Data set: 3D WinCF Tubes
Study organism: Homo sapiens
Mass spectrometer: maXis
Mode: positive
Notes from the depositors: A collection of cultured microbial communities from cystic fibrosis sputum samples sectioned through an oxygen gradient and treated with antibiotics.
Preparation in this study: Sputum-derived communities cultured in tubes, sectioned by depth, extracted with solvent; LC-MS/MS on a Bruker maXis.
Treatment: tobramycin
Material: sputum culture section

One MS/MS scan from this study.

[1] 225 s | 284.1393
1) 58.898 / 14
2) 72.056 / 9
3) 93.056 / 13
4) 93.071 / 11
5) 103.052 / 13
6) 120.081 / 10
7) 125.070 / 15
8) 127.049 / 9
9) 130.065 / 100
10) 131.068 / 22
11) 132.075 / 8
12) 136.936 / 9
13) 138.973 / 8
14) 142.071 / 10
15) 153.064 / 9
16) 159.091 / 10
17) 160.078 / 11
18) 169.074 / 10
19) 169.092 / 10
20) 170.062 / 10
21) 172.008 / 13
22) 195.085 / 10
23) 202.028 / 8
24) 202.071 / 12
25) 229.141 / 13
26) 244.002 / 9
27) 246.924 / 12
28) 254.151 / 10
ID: Tentatively cyclo(L-Trp-L-Pro), O=C1NC(Cc2c[nH]c3ccccc23)C(=O)N2CCCC12 or a related isomer (C16H17N3O2, [M+H]+).
